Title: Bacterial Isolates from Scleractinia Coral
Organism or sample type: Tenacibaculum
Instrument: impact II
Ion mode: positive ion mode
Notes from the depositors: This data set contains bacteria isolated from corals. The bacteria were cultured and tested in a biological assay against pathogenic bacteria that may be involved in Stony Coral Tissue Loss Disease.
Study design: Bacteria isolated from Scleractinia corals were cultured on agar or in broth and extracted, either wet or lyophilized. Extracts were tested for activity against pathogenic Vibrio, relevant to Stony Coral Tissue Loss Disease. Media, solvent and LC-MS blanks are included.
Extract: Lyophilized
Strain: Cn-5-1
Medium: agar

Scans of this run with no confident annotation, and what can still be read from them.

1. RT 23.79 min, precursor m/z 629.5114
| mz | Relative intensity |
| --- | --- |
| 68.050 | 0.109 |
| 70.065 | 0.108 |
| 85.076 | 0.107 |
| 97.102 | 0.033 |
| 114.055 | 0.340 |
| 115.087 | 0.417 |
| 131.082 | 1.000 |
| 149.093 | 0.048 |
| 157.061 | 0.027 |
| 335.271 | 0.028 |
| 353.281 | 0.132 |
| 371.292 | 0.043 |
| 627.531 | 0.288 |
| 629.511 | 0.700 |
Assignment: By mass alone: 115.087 C5H11N2O+, 114.055 C5H8NO2+, 85.076 C4H9N2+, 70.065 C4H8N+, 68.050 C4H6N+. Ranked ion formulas (unconfirmed): C35H69N2O7+ (90% of fragment height).

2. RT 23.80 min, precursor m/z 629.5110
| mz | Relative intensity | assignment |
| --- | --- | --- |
| 68.050 | 0.096 | C4H6N+ |
| 85.076 | 0.098 | C4H9N2+ |
| 114.055 | 0.311 | C5H8NO2+ |
| 115.087 | 0.350 | C5H11N2O+ |
| 131.082 | 1.000 | C5H11N2O2+ |
| 149.092 | 0.047 | C5H13N2O3+ |
| 335.271 | 0.029 |  |
| 353.282 | 0.137 | C20H37N2O3+ |
| 371.292 | 0.046 | C20H39N2O4+ |
| 611.501 | 0.026 |  |
| 627.531 | 0.221 |  |
| 629.511 | 0.746 | precursor |
Assignment: Tentative composition C35H69N2O7+. Estimated probability 0.54.

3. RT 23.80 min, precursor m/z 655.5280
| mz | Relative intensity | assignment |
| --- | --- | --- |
| 68.050 | 0.096 | C4H6N+ |
| 85.077 | 0.115 | C4H9N2+ |
| 131.082 | 1.000 | C5H11N2O2+ |
| 149.093 | 0.052 | C5H13N2O3+ |
| 379.297 | 0.084 | C22H39N2O3+ |
| 655.526 | 0.716 | precursor |
Assignment: Likely formula C37H70N2O7 ([M+H]+, ion C37H71N2O7+). This scan alone may not settle the call. Estimated probability 0.72.

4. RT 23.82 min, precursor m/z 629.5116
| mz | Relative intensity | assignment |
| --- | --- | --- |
| 68.050 | 0.104 | C4H6N+ |
| 70.065 | 0.080 | C4H8N+ |
| 85.076 | 0.116 | C4H9N2+ |
| 97.102 | 0.025 |  |
| 114.055 | 0.333 | C5H8NO2+ |
| 115.087 | 0.288 | C5H11N2O+ |
| 131.082 | 1.000 | C5H11N2O2+ |
| 149.093 | 0.056 | C5H13N2O3+ |
| 157.061 | 0.026 |  |
| 335.270 | 0.037 |  |
| 353.282 | 0.147 | C20H37N2O3+ |
| 371.292 | 0.056 | C20H39N2O4+ |
| 627.531 | 0.207 |  |
| 629.511 | 0.779 | precursor |
Assignment: Tentative composition C35H69N2O7+. Estimated probability 0.54.

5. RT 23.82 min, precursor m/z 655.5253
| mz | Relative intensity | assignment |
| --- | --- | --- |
| 68.049 | 0.101 | C4H6N+ |
| 85.076 | 0.131 | C4H9N2+ |
| 114.055 | 0.293 | C5H8NO2+ |
| 131.082 | 1.000 | C5H11N2O2+ |
| 149.093 | 0.051 | C5H13N2O3+ |
| 379.297 | 0.102 | C22H39N2O3+ |
| 655.527 | 0.796 | precursor |
Assignment: Likely formula C37H70N2O7 ([M+H]+, ion C37H71N2O7+). Estimated probability 0.77.

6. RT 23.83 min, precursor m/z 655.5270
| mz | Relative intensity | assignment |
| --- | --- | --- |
| 68.050 | 0.103 | C4H6N+ |
| 85.076 | 0.101 | C4H9N2+ |
| 109.102 | 0.030 |  |
| 131.082 | 1.000 | C5H11N2O2+ |
| 379.298 | 0.072 |  |
| 655.526 | 0.703 | precursor |
Assignment: Likely formula C37H70N2O7 ([M+H]+, ion C37H71N2O7+). This scan alone may not settle the call. Estimated probability 0.72.

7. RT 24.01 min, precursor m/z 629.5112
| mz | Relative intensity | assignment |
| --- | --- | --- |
| 68.049 | 0.114 | C4H6N+ |
| 85.076 | 0.099 | C4H9N2+ |
| 86.060 | 0.079 | C4H8NO+ |
| 114.055 | 0.344 | C5H8NO2+ |
| 115.087 | 0.063 | C5H11N2O+ |
| 131.081 | 1.000 | C5H11N2O2+ |
| 132.065 | 0.080 | C5H10NO3+ |
| 149.092 | 0.049 | C5H13N2O3+ |
| 335.269 | 0.033 |  |
| 353.280 | 0.133 | C20H37N2O3+ |
| 371.291 | 0.047 | C20H39N2O4+ |
| 611.498 | 0.032 |  |
| 627.530 | 0.042 |  |
| 629.508 | 0.710 | precursor |
Assignment: Tentative composition C35H69N2O7+. Estimated probability 0.54.

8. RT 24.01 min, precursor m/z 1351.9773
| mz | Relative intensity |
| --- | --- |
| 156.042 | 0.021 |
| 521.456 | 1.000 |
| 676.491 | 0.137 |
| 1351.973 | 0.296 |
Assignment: Composition C72H141N2O16P2+; not identified further. This ion alone may not settle the call. Some main peaks are unassigned, so the spectrum may be mixed.

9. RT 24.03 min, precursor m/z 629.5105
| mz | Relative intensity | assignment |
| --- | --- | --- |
| 68.049 | 0.120 | C4H6N+ |
| 85.076 | 0.116 | C4H9N2+ |
| 114.055 | 0.332 | C5H8NO2+ |
| 115.086 | 0.057 | C5H11N2O+ |
| 131.081 | 1.000 | C5H11N2O2+ |
| 132.066 | 0.074 | C5H10NO3+ |
| 149.092 | 0.048 | C5H13N2O3+ |
| 223.206 | 0.022 |  |
| 335.270 | 0.032 |  |
| 353.280 | 0.133 | C20H37N2O3+ |
| 371.291 | 0.045 | C20H39N2O4+ |
| 611.500 | 0.030 |  |
| 627.530 | 0.035 |  |
| 629.509 | 0.665 | precursor |
Assignment: Tentative composition C35H69N2O7+. Estimated probability 0.54.

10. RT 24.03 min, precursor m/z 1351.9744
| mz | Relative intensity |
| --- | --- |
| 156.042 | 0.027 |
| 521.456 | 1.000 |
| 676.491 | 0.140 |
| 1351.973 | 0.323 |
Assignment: Tentative composition C72H141N2O16P2+. This ion alone may not settle the call. Some main peaks are unassigned, so the spectrum may be mixed.

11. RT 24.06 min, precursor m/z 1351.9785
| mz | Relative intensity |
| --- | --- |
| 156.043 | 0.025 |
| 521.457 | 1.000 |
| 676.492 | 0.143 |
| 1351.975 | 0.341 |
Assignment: Tentative composition C72H141N2O16P2+. This ion alone may not settle the call. Some main peaks are unassigned, so the spectrum may be mixed.

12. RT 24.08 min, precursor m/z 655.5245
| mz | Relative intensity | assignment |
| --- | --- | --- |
| 68.049 | 0.105 | C4H6N+ |
| 85.076 | 0.125 | C4H9N2+ |
| 114.055 | 0.328 | C5H8NO2+ |
| 131.081 | 1.000 | C5H11N2O2+ |
| 149.092 | 0.061 | C5H13N2O3+ |
| 379.295 | 0.097 | C22H39N2O3+ |
| 655.525 | 0.643 | precursor |
Assignment: Likely formula C37H70N2O7 ([M+H]+, ion C37H71N2O7+). Class: Carboxylic acids and derivatives. Estimated probability 0.77.

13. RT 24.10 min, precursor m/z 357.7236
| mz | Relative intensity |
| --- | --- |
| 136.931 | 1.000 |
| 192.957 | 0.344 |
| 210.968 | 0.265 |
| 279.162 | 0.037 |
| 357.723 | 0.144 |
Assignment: Reads as inorganic or metal-containing ion. Estimated probability 0.80.

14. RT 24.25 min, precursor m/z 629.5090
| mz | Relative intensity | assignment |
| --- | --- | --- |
| 68.049 | 0.125 | C4H6N+ |
| 85.076 | 0.095 | C4H9N2+ |
| 97.100 | 0.025 |  |
| 109.101 | 0.021 |  |
| 114.055 | 0.319 | C5H8NO2+ |
| 115.087 | 0.046 | C5H11N2O+ |
| 131.081 | 1.000 | C5H11N2O2+ |
| 149.092 | 0.060 | C5H13N2O3+ |
| 157.060 | 0.025 |  |
| 335.271 | 0.030 |  |
| 353.280 | 0.118 | C20H37N2O3+ |
| 371.289 | 0.038 |  |
| 627.529 | 0.028 |  |
| 629.508 | 0.693 | precursor |
Assignment: Tentative composition C35H69N2O7+. Estimated probability 0.54.

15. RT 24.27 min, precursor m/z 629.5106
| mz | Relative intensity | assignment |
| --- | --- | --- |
| 68.049 | 0.107 | C4H6N+ |
| 85.076 | 0.118 | C4H9N2+ |
| 114.055 | 0.339 | C5H8NO2+ |
| 115.087 | 0.054 | C5H11N2O+ |
| 131.081 | 1.000 | C5H11N2O2+ |
| 149.092 | 0.052 | C5H13N2O3+ |
| 157.061 | 0.025 |  |
| 223.206 | 0.023 |  |
| 335.269 | 0.021 |  |
| 353.280 | 0.112 | C20H37N2O3+ |
| 371.291 | 0.036 |  |
| 629.508 | 0.637 | precursor |
Assignment: Tentative composition C35H69N2O7+. Estimated probability 0.54.

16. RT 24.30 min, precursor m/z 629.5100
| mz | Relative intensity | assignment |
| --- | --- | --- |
| 68.049 | 0.098 | C4H6N+ |
| 85.076 | 0.109 | C4H9N2+ |
| 114.055 | 0.312 | C5H8NO2+ |
| 115.087 | 0.043 | C5H11N2O+ |
| 131.081 | 1.000 | C5H11N2O2+ |
| 132.084 | 0.067 |  |
| 149.092 | 0.045 | C5H13N2O3+ |
| 353.279 | 0.102 | C20H37N2O3+ |
| 627.529 | 0.034 |  |
| 629.508 | 0.663 | precursor |
Assignment: Tentative composition C35H69N2O7+. Estimated probability 0.54.
